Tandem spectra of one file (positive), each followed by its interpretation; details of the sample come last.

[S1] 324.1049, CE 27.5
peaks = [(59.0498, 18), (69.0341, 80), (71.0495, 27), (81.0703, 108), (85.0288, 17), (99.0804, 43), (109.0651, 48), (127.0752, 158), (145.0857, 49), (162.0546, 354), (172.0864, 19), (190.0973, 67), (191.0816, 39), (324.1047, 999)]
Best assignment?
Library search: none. Formula candidates: C13H19NNaO7+ (90% of fragment height). By mass alone: 172.0864 C10H10N3+, 109.0651 C7H9O+, 99.0804 C6H11O+, 81.0703 C6H9+, 71.0495 C4H7O+, 69.0341 C4H5O+, 59.0498 C3H7O+.

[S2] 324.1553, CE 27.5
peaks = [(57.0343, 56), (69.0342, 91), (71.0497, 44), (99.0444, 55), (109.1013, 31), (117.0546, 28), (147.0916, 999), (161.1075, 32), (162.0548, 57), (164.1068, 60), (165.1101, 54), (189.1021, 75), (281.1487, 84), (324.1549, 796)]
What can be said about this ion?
Best ion formula, uncertain: C15H22N3O5+. The call may need more than this one scan.
Fragment ions: 324.1549 C15H22N3O5+ (precursor); 281.1487 C14H21N2O4+ (HNCO lost); 189.1021 C11H13N2O+; 164.1068 C10H14NO+; 162.0548 C9H8NO2+; 147.0916 C9H11N2+; 99.0444 C5H7O2+; 71.0497 C4H7O+; 69.0342 C4H5O+; 57.0343 C3H5O+

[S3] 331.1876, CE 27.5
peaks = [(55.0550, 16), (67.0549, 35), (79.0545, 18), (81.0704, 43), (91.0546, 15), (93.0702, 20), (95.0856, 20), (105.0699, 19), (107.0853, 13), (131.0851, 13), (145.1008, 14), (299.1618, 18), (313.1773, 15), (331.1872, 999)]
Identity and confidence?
Likely formula C18H28O4 ([M+Na]+, ion C18H28NaO4+).
Fragment ions: 331.1872 C18H28NaO4+ (precursor); 313.1773 C18H26NaO3+ (H2O lost); 299.1618 C17H24NaO3+ (CH4O lost); 145.1008 C11H13+; 131.0851 C10H11+; 107.0853 C8H11+; 105.0699 C8H9+; 95.0856 C7H11+; 93.0702 C7H9+; 91.0546 C7H7+; 81.0704 C6H9+; 79.0545 C6H7+; 67.0549 C5H7+; 55.0550 C4H7+

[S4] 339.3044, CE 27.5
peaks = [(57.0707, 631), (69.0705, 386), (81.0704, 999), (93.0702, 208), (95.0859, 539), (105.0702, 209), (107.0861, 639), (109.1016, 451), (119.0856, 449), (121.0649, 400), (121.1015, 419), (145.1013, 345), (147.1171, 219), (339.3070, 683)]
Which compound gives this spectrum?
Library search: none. Formula: undetermined. By mass alone: 147.1171 C11H15+, 145.1013 C11H13+, 121.1015 C9H13+, 121.0649 C8H9O+, 119.0856 C9H11+, 109.1016 C8H13+, 107.0861 C8H11+, 105.0702 C8H9+, 95.0859 C7H11+, 93.0702 C7H9+, 81.0704 C6H9+, 69.0705 C5H9+.

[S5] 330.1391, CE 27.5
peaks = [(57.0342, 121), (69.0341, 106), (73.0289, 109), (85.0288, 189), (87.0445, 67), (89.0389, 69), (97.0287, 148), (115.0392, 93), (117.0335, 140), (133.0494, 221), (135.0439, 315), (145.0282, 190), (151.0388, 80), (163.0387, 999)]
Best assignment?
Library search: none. Formula: undetermined. By mass alone: 115.0392 C5H7O3+, 97.0287 C5H5O2+, 89.0389 C7H5+, 87.0445 C4H7O2+, 85.0288 C4H5O2+, 73.0289 C3H5O2+, 69.0341 C4H5O+, 57.0342 C3H5O+.

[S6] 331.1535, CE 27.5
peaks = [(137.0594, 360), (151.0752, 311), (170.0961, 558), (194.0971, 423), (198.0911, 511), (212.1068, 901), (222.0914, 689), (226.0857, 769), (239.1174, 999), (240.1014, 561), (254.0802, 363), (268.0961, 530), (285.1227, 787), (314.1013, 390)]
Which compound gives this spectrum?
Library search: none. Formula: undetermined. By mass alone: 170.0961 C12H12N+.

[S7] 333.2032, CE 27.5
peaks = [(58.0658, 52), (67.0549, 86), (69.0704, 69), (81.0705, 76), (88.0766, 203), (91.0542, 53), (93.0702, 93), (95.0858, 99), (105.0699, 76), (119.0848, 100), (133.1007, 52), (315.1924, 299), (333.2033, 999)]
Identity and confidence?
Best ion formula, uncertain: C18H30NaO4+.
Fragment ions: 333.2033 C18H30NaO4+ (precursor); 315.1924 C18H28NaO3+ (H2O lost); 133.1007 C10H13+; 119.0848 C9H11+; 105.0699 C8H9+; 95.0858 C7H11+; 93.0702 C7H9+; 91.0542 C7H7+; 81.0705 C6H9+; 69.0704 C5H9+; 67.0549 C5H7+

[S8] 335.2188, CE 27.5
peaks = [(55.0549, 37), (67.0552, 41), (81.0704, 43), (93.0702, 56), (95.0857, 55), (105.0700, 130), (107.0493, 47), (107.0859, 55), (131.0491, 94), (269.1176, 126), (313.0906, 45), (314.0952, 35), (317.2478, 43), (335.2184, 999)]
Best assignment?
Best ion formula, uncertain: C18H32NaO4+. The call may need more than this one scan.
Fragment ions: 335.2184 C18H32NaO4+ (precursor); 131.0491 C9H7O+; 107.0859 C8H11+; 107.0493 C7H7O+; 105.0700 C8H9+; 95.0857 C7H11+; 93.0702 C7H9+; 81.0704 C6H9+; 67.0552 C5H7+; 55.0549 C4H7+
Candidates for C18H32O4 [M+Na]+, with the chance of each: 9-hydroxy-9-[(1E,3Z)-nona-1,3-dienoxy]nonanoic acid, CCCCCC=CC=COC(O)CCCCCCCC(=O)O: 5%; none of these: 95%

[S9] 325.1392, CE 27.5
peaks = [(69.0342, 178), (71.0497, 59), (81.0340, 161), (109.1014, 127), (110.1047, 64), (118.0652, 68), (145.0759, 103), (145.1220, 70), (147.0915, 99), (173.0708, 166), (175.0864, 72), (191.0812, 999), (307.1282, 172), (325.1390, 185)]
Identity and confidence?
Likely Quinoxalinedione + 2Methyl +, Cc1cc2[nH]c(=O)c(=O)n(CC(O)C(O)C(O)CO)c2cc1C (C15H20N2O6, [M+H]+). Class: Diazanaphthalenes.
Fragment ions: 325.1390 C15H21N2O6+ (precursor); 307.1282 C15H19N2O5+ (H2O lost); 191.0812 C10H11N2O2+ (piece *n1c(=O)c(=O)[nH]c2cc(C)c(C)cc21); 175.0864 C10H11N2O+; 173.0708 C10H9N2O+; 147.0915 C9H11N2+; 145.1220 C8H17O2+; 145.0759 C9H9N2+; 118.0652 C8H8N+; 109.1014 C8H13+; 81.0340 C5H5O+; 71.0497 C4H7O+; 69.0342 C4H5O+
Candidates for C15H20N2O6 [M+H]+, with the chance of each: Quinoxalinedione + 2Methyl +, Cc1cc2[nH]c(=O)c(=O)n(CC(O)C(O)C(O)CO)c2cc1C: 80%; none of these: 20%

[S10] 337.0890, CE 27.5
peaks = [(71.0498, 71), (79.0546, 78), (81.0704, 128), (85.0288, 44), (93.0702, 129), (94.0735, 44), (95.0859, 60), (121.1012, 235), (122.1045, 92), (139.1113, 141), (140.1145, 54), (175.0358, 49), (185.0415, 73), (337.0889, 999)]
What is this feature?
Best ion formula, uncertain: C14H18NaO8+.
Fragment ions: 337.0889 C14H18NaO8+ (precursor); 185.0415 C6H10NaO5+; 175.0358 C8H8NaO3+; 139.1113 C9H15O+; 121.1012 C9H13+; 95.0859 C7H11+; 93.0702 C7H9+; 85.0288 C4H5O2+; 81.0704 C6H9+; 79.0546 C6H7+; 71.0498 C4H7O+

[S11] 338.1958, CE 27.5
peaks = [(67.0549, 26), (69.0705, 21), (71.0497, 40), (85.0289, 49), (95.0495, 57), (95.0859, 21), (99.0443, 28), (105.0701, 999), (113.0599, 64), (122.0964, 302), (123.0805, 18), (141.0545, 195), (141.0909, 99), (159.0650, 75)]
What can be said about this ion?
Best ion formula, uncertain: C18H28NO5+.
Fragment ions: 159.0650 C7H11O4+; 141.0909 C8H13O2+; 141.0545 C7H9O3+; 122.0964 C8H12N+; 113.0599 C6H9O2+; 105.0701 C8H9+; 95.0495 C6H7O+; 85.0289 C4H5O2+; 71.0497 C4H7O+

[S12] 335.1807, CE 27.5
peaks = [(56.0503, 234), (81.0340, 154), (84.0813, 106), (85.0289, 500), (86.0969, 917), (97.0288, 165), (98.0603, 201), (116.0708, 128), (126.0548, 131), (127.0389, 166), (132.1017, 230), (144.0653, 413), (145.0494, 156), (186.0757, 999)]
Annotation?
Best ion formula, uncertain: C14H27N2O7+.
Fragment ions: 186.0757 C8H12NO4+; 145.0494 C6H9O4+; 144.0653 C6H10NO3+; 132.1017 C6H14NO2+; 127.0389 C6H7O3+; 126.0548 C6H8NO2+; 116.0708 C5H10NO2+; 98.0603 C5H8NO+; 97.0288 C5H5O2+; 86.0969 C5H12N+; 85.0289 C4H5O2+; 84.0813 C5H10N+; 81.0340 C5H5O+; 56.0503 C3H6N+

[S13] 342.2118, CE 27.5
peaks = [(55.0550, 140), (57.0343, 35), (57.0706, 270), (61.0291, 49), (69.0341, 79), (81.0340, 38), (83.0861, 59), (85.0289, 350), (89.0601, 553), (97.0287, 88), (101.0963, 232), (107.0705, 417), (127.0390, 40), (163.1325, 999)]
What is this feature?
Likely CCCCOCCOCCOC1OC(CO)C(O)C(O)C1O or a close isomer (C14H28O8, [M+NH4]+). Class: Organooxygen compounds.
Fragment ions: 163.1325 C8H19O3+; 127.0390 C6H7O3+; 107.0705 C4H11O3+; 101.0963 C6H13O+; 97.0287 C5H5O2+; 89.0601 C4H9O2+; 85.0289 C4H5O2+; 83.0861 C6H11+; 69.0341 C4H5O+; 61.0291 C2H5O2+; 57.0706 C4H9+; 55.0550 C4H7+
Candidates for C14H28O8 [M+NH4]+, with the chance of each: CCCCOCCOCCOC1OC(CO)C(O)C(O)C1O: 73%; none of these: 27%

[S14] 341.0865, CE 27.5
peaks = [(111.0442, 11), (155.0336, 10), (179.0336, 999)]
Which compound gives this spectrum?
[M+H]+ of C15H16O9; a weak lead is Esculin, O=c1ccc2cc(OC3OC(CO)C(O)C(O)C3O)c(O)cc2o1 or something close to it.
Fragment ions: 179.0336 C9H7O4+
Candidates for C15H16O9 [M+H]+, with the chance of each: Esculin, O=c1ccc2cc(OC3OC(CO)C(O)C(O)C3O)c(O)cc2o1: 41%; Daphnin, O=c1ccc2ccc(OC3OC(CO)C(O)C(O)C3O)c(O)c2o1: 6%; O=c1ccc2c(O)cc(OC3OC(CO)C(O)C(O)C3O)cc2o1: 3%; none of these: 50%

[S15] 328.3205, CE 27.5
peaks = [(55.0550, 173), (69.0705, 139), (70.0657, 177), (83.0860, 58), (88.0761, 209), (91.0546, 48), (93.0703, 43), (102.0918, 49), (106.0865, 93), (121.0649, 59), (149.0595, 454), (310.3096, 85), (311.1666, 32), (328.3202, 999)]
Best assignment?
Composition C20H42NO2+; not identified further.
Fragment ions: 328.3202 C20H42NO2+ (precursor); 310.3096 C20H40NO+ (H2O lost); 93.0703 C7H9+; 91.0546 C7H7+; 83.0860 C6H11+; 69.0705 C5H9+; 55.0550 C4H7+

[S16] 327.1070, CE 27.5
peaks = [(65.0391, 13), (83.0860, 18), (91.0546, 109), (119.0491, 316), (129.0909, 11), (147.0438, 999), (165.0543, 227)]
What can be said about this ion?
Likely Coumaroyl Hexoside, O=C(C=Cc1ccc(O)cc1)OC1OC(CO)C(O)C(O)C1O or a close isomer (C15H18O8, [M+H]+). Class: Cinnamic acids and derivatives.
Fragment ions: 165.0543 C9H9O3+; 147.0438 C9H7O2+; 119.0491 C8H7O+; 91.0546 C7H7+
Candidates for C15H18O8 [M+H]+, with the chance of each: Coumaroyl Hexoside, O=C(C=Cc1ccc(O)cc1)OC1OC(CO)C(O)C(O)C1O: 32%; O=C(O)C=Cc1ccc(OC2OC(CO)C(O)C(O)C2O)cc1: 7%; O=C(C=Cc1ccccc1O)OC1OC(CO)C(O)C(O)C1O: 4%; O=C(C=Cc1ccc(O)cc1)OCC1OC(O)C(O)C(O)C1O: 3%; O=c1ccc2c(o1)CC(OC1OC(CO)C(O)C(O)C1O)C=C2: 3%; none of these: 51%

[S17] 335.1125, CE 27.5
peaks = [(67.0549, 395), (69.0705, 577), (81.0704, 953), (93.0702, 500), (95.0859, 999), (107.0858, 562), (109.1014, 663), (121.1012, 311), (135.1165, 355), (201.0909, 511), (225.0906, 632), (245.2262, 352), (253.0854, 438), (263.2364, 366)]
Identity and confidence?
Best ion formula, uncertain: C17H19O7+.
Fragment ions: 253.0854 C16H13O3+ (CH6O4 lost); 225.0906 C15H13O2+; 201.0909 C13H13O2+; 135.1165 C10H15+; 121.1012 C9H13+; 109.1014 C8H13+; 107.0858 C8H11+; 95.0859 C7H11+; 93.0702 C7H9+; 81.0704 C6H9+; 69.0705 C5H9+; 67.0549 C5H7+

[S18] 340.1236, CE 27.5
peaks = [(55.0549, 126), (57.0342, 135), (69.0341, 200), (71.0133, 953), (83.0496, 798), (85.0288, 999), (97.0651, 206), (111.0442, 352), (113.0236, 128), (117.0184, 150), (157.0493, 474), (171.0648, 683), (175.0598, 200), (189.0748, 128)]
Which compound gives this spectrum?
Likely formula C12H18O10 ([M+NH4]+, ion C12H22NO10+).
Fragment ions: 175.0598 C7H11O5+; 171.0648 C8H11O4+; 157.0493 C7H9O4+; 117.0184 C4H5O4+; 113.0236 C5H5O3+; 111.0442 C6H7O2+; 97.0651 C6H9O+; 85.0288 C4H5O2+; 83.0496 C5H7O+; 71.0133 C3H3O2+; 69.0341 C4H5O+; 57.0342 C3H5O+; 55.0549 C4H7+
Candidates for C12H18O10 [M+NH4]+, with the chance of each: Lepidimoic acid, CC1OC(O)C(OC2OC(C(=O)O)=CC(O)C2O)C(O)C1O: 17%; CC(O)C(O)C(O)C(C=O)OC1OC(C(=O)O)=CC(O)C1O: 3%; none of these: 80%

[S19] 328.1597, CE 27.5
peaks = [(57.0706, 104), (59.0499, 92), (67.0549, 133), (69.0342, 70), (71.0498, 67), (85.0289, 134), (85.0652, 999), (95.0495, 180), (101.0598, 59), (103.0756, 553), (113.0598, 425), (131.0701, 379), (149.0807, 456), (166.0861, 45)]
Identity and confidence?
Likely formula C12H22O9 ([M+NH4]+, ion C12H26NO9+).
Fragment ions: 166.0861 C9H12NO2+; 149.0807 C6H13O4+; 131.0701 C6H11O3+; 113.0598 C6H9O2+; 103.0756 C5H11O2+; 101.0598 C5H9O2+; 95.0495 C6H7O+; 85.0652 C5H9O+; 85.0289 C4H5O2+; 71.0498 C4H7O+; 69.0342 C4H5O+; 67.0549 C5H7+; 59.0499 C3H7O+; 57.0706 C4H9+

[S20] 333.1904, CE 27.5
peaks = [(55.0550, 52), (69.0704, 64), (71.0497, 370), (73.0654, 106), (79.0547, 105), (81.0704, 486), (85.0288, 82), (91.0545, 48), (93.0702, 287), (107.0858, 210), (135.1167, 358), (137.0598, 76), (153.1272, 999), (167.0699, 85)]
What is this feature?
Likely formula C16H28O7 ([M+H]+, ion C16H29O7+).
Fragment ions: 167.0699 C9H11O3+; 153.1272 C10H17O+; 137.0598 C8H9O2+; 135.1167 C10H15+; 107.0858 C8H11+; 93.0702 C7H9+; 91.0545 C7H7+; 85.0288 C4H5O2+; 81.0704 C6H9+; 79.0547 C6H7+; 73.0654 C4H9O+; 71.0497 C4H7O+; 69.0704 C5H9+; 55.0550 C4H7+

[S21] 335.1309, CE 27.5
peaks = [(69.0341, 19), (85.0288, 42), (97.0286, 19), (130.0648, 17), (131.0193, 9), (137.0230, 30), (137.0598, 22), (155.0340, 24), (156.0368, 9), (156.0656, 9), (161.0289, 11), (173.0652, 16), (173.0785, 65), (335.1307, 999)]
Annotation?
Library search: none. Formula: undetermined. Mass differences fit C6H10O5 to 173.0785. By mass alone: 156.0656 C7H10NO3+, 130.0648 C9H8N+, 97.0286 C5H5O2+, 85.0288 C4H5O2+, 69.0341 C4H5O+.

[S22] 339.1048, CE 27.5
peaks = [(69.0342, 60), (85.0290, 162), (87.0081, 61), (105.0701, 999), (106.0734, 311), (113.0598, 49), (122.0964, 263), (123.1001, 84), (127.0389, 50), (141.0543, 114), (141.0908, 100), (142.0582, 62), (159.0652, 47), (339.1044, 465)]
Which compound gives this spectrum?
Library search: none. Formula: undetermined. By mass alone: 122.0964 C8H12N+, 105.0701 C8H9+, 87.0081 C3H3O3+, 85.0290 C4H5O2+, 69.0342 C4H5O+.

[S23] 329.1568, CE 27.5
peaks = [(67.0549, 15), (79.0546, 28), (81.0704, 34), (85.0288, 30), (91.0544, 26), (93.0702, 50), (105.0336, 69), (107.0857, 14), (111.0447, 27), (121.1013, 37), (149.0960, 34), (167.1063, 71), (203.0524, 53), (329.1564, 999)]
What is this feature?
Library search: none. Formula: undetermined. By mass alone: 121.1013 C9H13+, 111.0447 C6H7O2+, 107.0857 C8H11+, 93.0702 C7H9+, 91.0544 C7H7+, 85.0288 C4H5O2+, 81.0704 C6H9+, 79.0546 C6H7+, 67.0549 C5H7+.

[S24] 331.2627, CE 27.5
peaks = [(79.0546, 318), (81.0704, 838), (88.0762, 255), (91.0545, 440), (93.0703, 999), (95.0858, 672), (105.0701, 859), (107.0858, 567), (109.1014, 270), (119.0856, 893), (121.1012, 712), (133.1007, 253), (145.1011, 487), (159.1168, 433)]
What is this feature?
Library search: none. Formula: undetermined. By mass alone: 159.1168 C12H15+, 145.1011 C11H13+, 133.1007 C10H13+, 121.1012 C9H13+, 119.0856 C9H11+, 109.1014 C8H13+, 107.0858 C8H11+, 105.0701 C8H9+, 95.0858 C7H11+, 93.0703 C7H9+, 91.0545 C7H7+, 88.0762 C4H10NO+, 81.0704 C6H9+, 79.0546 C6H7+.

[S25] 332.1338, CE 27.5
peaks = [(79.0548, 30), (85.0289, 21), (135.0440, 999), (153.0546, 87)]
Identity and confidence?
Best ion formula, uncertain: C14H22NO8+.
Fragment ions: 153.0546 C8H9O3+; 135.0440 C8H7O2+
Candidates for C14H18O8 [M+NH4]+, with the chance of each: Phyllanthurinolactone, O=C1C=C2C=CC(OC3OC(CO)C(O)C(O)C3O)CC2O1: 37%; O=C(O)c1ccccc1COC1OC(CO)C(O)C(O)C1O: 8%; none of these: 55%

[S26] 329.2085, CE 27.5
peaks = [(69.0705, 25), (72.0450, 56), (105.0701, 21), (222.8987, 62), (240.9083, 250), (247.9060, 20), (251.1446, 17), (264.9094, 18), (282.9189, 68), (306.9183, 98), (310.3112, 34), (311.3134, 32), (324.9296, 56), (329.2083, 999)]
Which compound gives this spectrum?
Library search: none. Formula: undetermined. By mass alone: 105.0701 C8H9+, 72.0450 C3H6NO+, 69.0705 C5H9+.

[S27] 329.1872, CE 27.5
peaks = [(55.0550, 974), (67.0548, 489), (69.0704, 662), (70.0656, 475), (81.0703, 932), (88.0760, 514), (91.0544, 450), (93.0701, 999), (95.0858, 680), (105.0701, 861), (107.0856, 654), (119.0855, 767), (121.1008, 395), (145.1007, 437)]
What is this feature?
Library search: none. Formula candidates: C19H25N2O3+ (100% of fragment height). By mass alone: 145.1007 C11H13+, 121.1008 C9H13+, 119.0855 C9H11+, 107.0856 C8H11+, 105.0701 C8H9+, 95.0858 C7H11+, 93.0701 C7H9+, 91.0544 C7H7+, 88.0760 C4H10NO+, 81.0703 C6H9+, 70.0656 C4H8N+, 69.0704 C5H9+, 67.0548 C5H7+, 55.0550 C4H7+.

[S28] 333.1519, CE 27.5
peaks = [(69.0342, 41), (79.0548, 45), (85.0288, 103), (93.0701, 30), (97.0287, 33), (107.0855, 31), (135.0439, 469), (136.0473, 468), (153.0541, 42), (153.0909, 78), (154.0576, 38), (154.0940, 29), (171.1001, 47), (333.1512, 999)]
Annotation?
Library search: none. Formula: undetermined. Mass differences fit C6H10O5 to 171.1001. By mass alone: 107.0855 C8H11+, 97.0287 C5H5O2+, 93.0701 C7H9+, 85.0288 C4H5O2+, 79.0548 C6H7+, 69.0342 C4H5O+.

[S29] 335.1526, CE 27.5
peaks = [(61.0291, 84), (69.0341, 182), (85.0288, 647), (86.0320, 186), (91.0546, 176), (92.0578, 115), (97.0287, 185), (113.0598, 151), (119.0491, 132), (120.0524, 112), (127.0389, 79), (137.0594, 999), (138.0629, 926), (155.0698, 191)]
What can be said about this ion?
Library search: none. Formula: undetermined. By mass alone: 113.0598 C6H9O2+, 97.0287 C5H5O2+, 91.0546 C7H7+, 85.0288 C4H5O2+, 69.0341 C4H5O+, 61.0291 C2H5O2+.

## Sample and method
Study organism: Cercis glabra
Mass spectrometer: Q Exactive
Study: Reference metabolome of Cercis glabra, several tissues, redundant spectra removed
